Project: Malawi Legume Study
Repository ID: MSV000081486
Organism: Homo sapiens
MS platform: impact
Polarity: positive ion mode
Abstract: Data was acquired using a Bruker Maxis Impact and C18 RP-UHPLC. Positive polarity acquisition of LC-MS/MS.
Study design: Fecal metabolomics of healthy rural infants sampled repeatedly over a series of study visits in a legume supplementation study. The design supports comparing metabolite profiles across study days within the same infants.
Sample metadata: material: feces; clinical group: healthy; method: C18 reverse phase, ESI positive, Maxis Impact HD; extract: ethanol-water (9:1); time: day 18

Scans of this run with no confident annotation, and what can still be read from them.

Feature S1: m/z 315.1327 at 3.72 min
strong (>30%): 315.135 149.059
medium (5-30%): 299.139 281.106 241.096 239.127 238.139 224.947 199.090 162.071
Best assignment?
Likely formula C17H18N2O4 ([M+H]+, ion C17H19N2O4+). A better scan would help confirm this. Confidence 0.81.
Peaks:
- 315.135 C17H19N2O4+ precursor
- 241.096 C14H13N2O2+
- 149.059 C9H9O2+

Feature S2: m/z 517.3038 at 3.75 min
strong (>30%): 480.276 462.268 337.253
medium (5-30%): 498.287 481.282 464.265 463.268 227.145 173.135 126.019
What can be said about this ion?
Neutral losses: 2 H2O to 481.282. By mass alone: 126.019 C5H4NO3+.

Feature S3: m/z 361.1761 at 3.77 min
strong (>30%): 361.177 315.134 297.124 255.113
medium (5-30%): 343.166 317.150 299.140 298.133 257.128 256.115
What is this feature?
Likely formula C19H24N2O5 ([M+H]+, ion C19H25N2O5+). Confidence 0.76.
Peaks:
- 361.177 C19H25N2O5+ precursor
- 343.166 C19H23N2O4+
- 317.150 C17H21N2O4+
- 315.134 C17H19N2O4+
- 299.140 C17H19N2O3+
- 297.124 C17H17N2O3+
- 257.128 C15H17N2O2+
- 255.113 C15H15N2O2+
Structure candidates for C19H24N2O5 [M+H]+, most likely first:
- CCOC(=O)C(=NO)C1=NC2(CCCC2)Cc2cc(OC)c(OC)cc21 (0.39)
- CCOC(=O)c1cnc2c(OC)cccc2c1NCCCCCC(=O)O (0.05)
- none of these (0.56)

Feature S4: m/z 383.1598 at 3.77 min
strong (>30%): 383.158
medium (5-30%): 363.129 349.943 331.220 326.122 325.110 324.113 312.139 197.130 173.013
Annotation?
Tentative composition C19H24N2NaO5+. This ion alone may not settle the call.

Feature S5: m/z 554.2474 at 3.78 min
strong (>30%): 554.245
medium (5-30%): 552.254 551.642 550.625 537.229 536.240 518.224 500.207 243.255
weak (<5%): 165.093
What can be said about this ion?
Neutral losses: H2O to 536.240, 2 H2O to 518.224.

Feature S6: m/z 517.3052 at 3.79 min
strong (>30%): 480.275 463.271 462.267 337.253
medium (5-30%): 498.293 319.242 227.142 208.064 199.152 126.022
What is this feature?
Tentative composition C29H45N2O4S+. A better scan would help confirm this. Confidence 0.70.
Peaks:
- 462.267 C26H40NO4S+
- 227.142 C16H19O+
- 208.064 C7H14NO4S+
- 199.152 C12H23S+
- 126.022 C2H8NO3S+
Structure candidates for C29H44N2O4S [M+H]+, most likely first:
- CC(CCC(=O)NN=Cc1cccs1)C1CCC2C3C(O)CC4CC(O)CCC4(C)C3CC(O)C12C (0.25)
- none of these (0.75)

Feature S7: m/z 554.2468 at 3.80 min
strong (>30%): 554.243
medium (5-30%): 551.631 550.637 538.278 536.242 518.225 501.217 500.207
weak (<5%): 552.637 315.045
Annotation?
Neutral losses: 2 H2O to 518.225.

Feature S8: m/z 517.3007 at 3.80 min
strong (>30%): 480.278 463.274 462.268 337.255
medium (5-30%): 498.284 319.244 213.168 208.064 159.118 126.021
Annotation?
By mass alone: 159.118 C12H15+.
